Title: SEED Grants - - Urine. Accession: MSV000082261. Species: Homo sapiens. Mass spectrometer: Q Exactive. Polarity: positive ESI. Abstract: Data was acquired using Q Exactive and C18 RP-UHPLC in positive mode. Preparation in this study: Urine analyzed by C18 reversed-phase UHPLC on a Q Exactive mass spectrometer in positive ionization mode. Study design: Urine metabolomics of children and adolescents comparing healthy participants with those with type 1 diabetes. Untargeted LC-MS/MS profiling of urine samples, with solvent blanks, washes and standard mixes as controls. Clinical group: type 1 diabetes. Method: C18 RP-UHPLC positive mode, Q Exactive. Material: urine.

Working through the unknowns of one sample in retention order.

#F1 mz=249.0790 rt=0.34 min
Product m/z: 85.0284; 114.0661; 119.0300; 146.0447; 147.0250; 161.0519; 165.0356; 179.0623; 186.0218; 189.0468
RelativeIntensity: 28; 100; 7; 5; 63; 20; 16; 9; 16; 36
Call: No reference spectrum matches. No formula scored well. Low-mass fragments fit 85.0284 C4H5O2+.

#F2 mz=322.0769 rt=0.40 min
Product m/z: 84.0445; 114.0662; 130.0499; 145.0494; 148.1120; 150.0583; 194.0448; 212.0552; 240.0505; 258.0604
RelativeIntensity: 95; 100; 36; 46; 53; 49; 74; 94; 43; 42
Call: Tentative composition C11H16NO10+. Likely class: Carboxylic acids and derivatives.
Peaks:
84.0445 = C4H6NO+
130.0499 = C5H8NO3+
145.0494 = C6H9O4+
194.0448 = C9H8NO4+
212.0552 = C9H10NO5+
240.0505 = C10H10NO6+ (loss of CH6O4)
258.0604 = C10H12NO7+ (loss of CH2O2 + H2O)
Ranked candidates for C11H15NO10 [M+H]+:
O=C(O)CCC(NC(=O)C(O)(CC(=O)O)CC(=O)O)C(=O)O, p=0.06
NC(CCC(=O)OC(CC(=O)O)(CC(=O)O)C(=O)O)C(=O)O, p=0.06
NC(CCC(=O)O)C(=O)OC(CC(=O)O)(CC(=O)O)C(=O)O, p=0.05
NC(CCC(=O)OC(=O)CC(O)(CC(=O)O)C(=O)O)C(=O)O, p=0.04
something else, p=0.79

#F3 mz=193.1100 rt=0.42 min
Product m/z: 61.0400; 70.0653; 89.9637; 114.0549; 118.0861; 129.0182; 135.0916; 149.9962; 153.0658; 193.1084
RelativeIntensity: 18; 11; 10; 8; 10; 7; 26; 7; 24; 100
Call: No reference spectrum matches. No formula scored well. Low-mass fragments fit 135.0916 C8H11N2+, 114.0549 C5H8NO2+, 70.0653 C4H8N+.

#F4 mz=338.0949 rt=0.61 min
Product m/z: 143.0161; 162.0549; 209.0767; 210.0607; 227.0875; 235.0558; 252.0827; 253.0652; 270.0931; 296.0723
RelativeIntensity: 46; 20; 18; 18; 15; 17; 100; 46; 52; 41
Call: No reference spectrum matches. No formula scored well.

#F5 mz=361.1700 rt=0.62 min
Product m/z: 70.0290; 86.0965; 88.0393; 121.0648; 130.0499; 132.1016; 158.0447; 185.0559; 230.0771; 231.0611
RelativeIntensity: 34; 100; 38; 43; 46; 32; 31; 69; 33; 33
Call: Likely formula C14H24N4O7 ([M+H]+, ion C14H25N4O7+). A better scan would help confirm this.
Peaks:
70.0290 = C3H4NO+
86.0965 = C5H12N+
88.0393 = C3H6NO2+
121.0648 = C8H9O+
130.0499 = C5H8NO3+
132.1016 = C6H14NO2+
158.0447 = C6H8NO4+
185.0559 = C7H9N2O4+
230.0771 = C8H12N3O5+
231.0611 = C8H11N2O6+

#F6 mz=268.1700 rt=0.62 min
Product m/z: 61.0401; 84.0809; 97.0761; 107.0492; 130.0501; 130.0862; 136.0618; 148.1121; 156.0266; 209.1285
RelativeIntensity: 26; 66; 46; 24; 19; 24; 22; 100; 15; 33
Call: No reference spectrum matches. No formula scored well. Low-mass fragments fit 148.1121 C10H14N+, 107.0492 C7H7O+, 84.0809 C5H10N+.

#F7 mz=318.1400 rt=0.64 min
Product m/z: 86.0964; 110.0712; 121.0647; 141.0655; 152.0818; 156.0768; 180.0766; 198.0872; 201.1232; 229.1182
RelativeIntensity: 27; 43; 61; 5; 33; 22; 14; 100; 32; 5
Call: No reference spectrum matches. Formula candidates: C11H20N5O6+ 0.39. Low-mass fragments fit 152.0818 C7H10N3O+, 110.0712 C5H8N3+, 86.0964 C5H12N+.

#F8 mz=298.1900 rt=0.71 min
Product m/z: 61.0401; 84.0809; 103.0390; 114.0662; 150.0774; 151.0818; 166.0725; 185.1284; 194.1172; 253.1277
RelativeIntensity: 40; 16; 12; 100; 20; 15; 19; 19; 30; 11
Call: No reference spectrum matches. No formula scored well. Low-mass fragments fit 84.0809 C5H10N+.

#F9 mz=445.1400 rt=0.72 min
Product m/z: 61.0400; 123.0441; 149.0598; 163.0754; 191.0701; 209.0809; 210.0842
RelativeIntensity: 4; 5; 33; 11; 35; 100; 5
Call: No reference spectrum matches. Formula candidates: C25H21N2O6+ 0.15.

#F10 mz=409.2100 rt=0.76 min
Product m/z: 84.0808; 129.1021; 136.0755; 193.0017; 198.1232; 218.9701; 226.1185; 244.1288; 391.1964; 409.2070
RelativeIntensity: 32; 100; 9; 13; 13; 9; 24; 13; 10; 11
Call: [M+H]+ of C19H28N4O6; a weak lead is Asp-Lys-Phe, NCCCCC(NC(=O)C(N)CC(=O)O)C(=O)NC(Cc1ccccc1)C(=O)O or something close to it. Likely class: Polypeptides.
Peaks:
84.0808 = C5H10N+
129.1021 = C6H13N2O+
136.0755 = C8H10NO+
198.1232 = C9H16N3O2+
226.1185 = C10H16N3O3+
244.1288 = C10H18N3O4+
391.1964 = C19H27N4O5+ (loss of H2O)
409.2070 = C19H29N4O6+ precursor
Ranked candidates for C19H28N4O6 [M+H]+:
Asp-Lys-Phe, NCCCCC(NC(=O)C(N)CC(=O)O)C(=O)NC(Cc1ccccc1)C(=O)O, p=0.58
something else, p=0.42

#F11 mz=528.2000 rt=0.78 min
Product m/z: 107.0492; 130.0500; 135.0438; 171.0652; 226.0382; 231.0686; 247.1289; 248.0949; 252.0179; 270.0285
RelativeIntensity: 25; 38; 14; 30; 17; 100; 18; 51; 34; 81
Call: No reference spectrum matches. No formula scored well. Low-mass fragments fit 130.0500 C5H8NO3+, 107.0492 C7H7O+.

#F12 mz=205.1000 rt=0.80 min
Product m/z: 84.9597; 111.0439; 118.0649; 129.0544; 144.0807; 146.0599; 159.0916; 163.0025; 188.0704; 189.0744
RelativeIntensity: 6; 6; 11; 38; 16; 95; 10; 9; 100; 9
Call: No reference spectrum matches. No formula scored well.

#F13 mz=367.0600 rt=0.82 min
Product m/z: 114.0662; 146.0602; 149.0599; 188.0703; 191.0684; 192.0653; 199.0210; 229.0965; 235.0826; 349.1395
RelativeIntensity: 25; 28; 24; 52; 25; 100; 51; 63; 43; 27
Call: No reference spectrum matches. No formula scored well.

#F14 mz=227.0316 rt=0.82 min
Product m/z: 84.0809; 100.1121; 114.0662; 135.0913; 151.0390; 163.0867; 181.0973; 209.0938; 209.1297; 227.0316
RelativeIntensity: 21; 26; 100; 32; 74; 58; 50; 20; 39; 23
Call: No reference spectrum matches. No formula scored well.

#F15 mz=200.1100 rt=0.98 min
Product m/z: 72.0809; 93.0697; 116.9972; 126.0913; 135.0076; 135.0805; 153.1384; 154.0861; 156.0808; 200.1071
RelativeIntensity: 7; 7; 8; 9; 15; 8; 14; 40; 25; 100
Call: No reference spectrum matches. No formula scored well. Low-mass fragments fit 126.0913 C7H12NO+, 93.0697 C7H9+, 72.0809 C4H10N+.

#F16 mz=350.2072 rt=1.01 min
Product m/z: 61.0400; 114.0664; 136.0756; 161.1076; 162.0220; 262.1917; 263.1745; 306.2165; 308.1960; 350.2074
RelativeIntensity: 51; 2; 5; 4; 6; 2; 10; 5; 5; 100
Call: Tentative composition C18H28N3O4+.
Peaks:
114.0664 = C4H8N3O+
136.0756 = C8H10NO+
161.1076 = C10H13N2+
262.1917 = C15H24N3O+ (loss of C3H4O3)
263.1745 = C15H23N2O2+ (loss of C3H5NO2)
306.2165 = C17H28N3O2+ (loss of CO2)
308.1960 = C16H26N3O3+ (loss of C2H2O)
350.2074 = C18H28N3O4+ precursor

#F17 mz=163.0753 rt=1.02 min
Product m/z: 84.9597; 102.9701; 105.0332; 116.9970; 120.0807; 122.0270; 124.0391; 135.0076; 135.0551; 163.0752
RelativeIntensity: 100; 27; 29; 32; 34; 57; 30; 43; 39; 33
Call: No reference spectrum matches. No formula scored well.

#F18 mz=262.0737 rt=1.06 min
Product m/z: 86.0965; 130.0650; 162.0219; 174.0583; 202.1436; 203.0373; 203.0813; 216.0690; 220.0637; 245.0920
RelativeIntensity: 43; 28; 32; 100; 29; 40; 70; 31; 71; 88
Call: Likely formula C10H15NO5S ([M+H]+, ion C10H16NO5S+). Likely class: Carboxylic acids and derivatives.
Peaks:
86.0965 = C5H12N+
130.0650 = C9H8N+
162.0219 = C5H8NO3S+
174.0583 = C7H12NO2S+ (loss of C3H4O3)
203.0373 = C8H11O4S+ (loss of C2H5NO)
216.0690 = C9H14NO3S+ (loss of CH2O2)
220.0637 = C8H14NO4S+ (loss of C2H2O)

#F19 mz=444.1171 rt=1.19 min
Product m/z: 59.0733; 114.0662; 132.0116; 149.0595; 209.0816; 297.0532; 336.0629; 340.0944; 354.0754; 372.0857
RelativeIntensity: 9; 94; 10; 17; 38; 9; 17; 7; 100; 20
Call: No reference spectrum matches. Formula candidates: C17H23N3O9P+ 0.17.

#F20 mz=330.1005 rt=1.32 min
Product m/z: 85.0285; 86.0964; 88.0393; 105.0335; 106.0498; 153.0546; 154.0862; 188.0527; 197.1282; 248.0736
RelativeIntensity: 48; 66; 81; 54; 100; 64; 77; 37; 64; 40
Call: Tentative composition C14H20NO6S+.
Peaks:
85.0285 = C4H5O2+
86.0964 = C5H12N+
88.0393 = C3H6NO2+
105.0335 = C7H5O+
106.0498 = C3H8NO3+
153.0546 = C8H9O3+
154.0862 = C8H12NO2+
188.0527 = C11H10NS+
248.0736 = C13H14NO2S+ (loss of CH6O4)

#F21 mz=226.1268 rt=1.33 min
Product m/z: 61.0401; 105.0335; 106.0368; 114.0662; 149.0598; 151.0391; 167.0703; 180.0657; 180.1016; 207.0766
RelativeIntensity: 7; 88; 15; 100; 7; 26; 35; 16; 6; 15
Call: Tentative composition C11H17N2O3+. What was isolated is the M+1 isotope of that ion.

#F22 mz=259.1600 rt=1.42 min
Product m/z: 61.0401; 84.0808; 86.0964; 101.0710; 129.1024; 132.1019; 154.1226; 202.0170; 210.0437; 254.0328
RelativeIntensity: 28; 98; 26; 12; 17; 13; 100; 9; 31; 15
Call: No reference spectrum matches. No formula scored well. Low-mass fragments fit 154.1226 C9H16NO+, 129.1024 C6H13N2O+, 101.0710 C4H9N2O+, 86.0964 C5H12N+, 84.0808 C5H10N+.

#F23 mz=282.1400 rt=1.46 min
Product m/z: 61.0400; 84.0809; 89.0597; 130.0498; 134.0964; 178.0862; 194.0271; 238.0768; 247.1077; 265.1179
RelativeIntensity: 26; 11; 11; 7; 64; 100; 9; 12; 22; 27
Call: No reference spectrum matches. No formula scored well.

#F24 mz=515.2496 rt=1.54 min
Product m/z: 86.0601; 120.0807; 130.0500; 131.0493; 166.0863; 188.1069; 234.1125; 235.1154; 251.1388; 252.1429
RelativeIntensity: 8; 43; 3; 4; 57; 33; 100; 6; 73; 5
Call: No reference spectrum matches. Formula candidates: C26H35N4O7+ 0.10. Low-mass fragments fit 120.0807 C8H10N+, 86.0601 C4H8NO+.

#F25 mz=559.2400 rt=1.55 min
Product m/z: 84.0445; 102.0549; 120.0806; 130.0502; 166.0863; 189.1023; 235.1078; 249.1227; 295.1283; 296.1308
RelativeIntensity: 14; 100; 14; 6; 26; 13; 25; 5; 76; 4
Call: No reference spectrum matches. No formula scored well. Low-mass fragments fit 130.0502 C5H8NO3+, 120.0806 C8H10N+, 102.0549 C4H8NO2+, 84.0445 C4H6NO+.

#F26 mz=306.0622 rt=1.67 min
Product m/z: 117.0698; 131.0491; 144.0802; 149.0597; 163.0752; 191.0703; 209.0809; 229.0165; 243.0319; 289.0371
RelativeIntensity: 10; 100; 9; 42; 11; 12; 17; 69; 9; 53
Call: Tentative composition C11H16NO7S+.
Peaks:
117.0698 = C9H9+
131.0491 = C9H7O+
149.0597 = C9H9O2+
163.0752 = C10H11O2+
209.0809 = C11H13O4+ (loss of H3NO3S)
229.0165 = C9H9O5S+ (loss of C2H7NO2)
243.0319 = C10H11O5S+ (loss of CH5NO2)
289.0371 = C11H13O7S+ (loss of NH3)
Ranked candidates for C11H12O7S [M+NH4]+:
O=C1CCC(Cc2ccc(O)c(OS(=O)(=O)O)c2)O1, p=0.16
O=C1CCC(Cc2ccc(OS(=O)(=O)O)c(O)c2)O1, p=0.04
something else, p=0.80

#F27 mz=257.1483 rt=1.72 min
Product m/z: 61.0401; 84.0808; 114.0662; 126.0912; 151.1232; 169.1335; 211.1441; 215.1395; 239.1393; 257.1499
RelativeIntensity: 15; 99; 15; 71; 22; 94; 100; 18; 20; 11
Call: Likely formula C12H20N2O4 ([M+H]+, ion C12H21N2O4+). Likely class: Carboxylic acids and derivatives.
Peaks:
84.0808 = C5H10N+
126.0912 = C7H12NO+
151.1232 = C9H15N2+
169.1335 = C9H17N2O+ (loss of C3H4O3)
211.1441 = C11H19N2O2+ (loss of CH2O2)
215.1395 = C10H19N2O3+ (loss of C2H2O)
239.1393 = C12H19N2O3+ (loss of H2O)
257.1499 = C12H21N2O4+ precursor

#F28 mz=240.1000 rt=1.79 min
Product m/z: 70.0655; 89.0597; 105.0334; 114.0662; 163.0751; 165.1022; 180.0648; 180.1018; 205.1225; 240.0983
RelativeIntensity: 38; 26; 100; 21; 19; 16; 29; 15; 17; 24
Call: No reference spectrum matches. No formula scored well. Low-mass fragments fit 89.0597 C4H9O2+, 70.0655 C4H8N+.

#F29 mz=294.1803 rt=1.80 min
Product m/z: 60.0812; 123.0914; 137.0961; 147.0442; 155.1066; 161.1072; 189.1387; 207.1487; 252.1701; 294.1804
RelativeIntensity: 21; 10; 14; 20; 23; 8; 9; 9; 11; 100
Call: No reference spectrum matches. Formula candidates: C15H24N3O3+ 0.72. If C15H24N3O3+: peaks explained: 252.1701 C13H22N3O2+, 207.1487 C12H19N2O+, 189.1387 C12H17N2+, 161.1072 C10H13N2+, 155.1066 C9H15O2+, 147.0442 C9H7O2+, 137.0961 C9H13O+, 123.0914 C7H11N2+, 60.0812 C3H10N+. Neutral losses: C2H2O to 252.1701.

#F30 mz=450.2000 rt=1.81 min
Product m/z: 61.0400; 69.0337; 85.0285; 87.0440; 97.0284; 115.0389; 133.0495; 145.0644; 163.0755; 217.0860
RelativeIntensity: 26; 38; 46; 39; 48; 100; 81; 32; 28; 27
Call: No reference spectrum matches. No formula scored well. Low-mass fragments fit 115.0389 C5H7O3+, 97.0284 C5H5O2+, 87.0440 C4H7O2+, 85.0285 C4H5O2+, 69.0337 C4H5O+.

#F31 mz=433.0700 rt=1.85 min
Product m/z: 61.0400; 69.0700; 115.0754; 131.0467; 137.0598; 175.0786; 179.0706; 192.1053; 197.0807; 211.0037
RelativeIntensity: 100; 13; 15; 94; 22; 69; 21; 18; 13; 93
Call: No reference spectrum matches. No formula scored well. Low-mass fragments fit 115.0754 C6H11O2+, 69.0700 C5H9+.

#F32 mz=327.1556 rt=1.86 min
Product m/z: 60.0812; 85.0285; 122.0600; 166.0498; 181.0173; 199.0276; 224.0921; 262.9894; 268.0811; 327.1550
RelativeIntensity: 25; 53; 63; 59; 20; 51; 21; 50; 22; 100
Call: Likely metal adduct ion.

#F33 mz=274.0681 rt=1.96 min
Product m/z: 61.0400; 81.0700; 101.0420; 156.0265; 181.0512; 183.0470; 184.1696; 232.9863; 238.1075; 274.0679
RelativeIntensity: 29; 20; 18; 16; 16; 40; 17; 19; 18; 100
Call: Composition C12H13NNaO5+; not identified further. This ion alone may not settle the call.

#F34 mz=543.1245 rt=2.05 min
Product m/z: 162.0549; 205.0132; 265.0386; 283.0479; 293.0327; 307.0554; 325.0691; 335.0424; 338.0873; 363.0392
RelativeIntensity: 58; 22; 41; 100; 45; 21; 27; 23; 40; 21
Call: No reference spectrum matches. Formula candidates: C25H23N2O12+ 0.16.
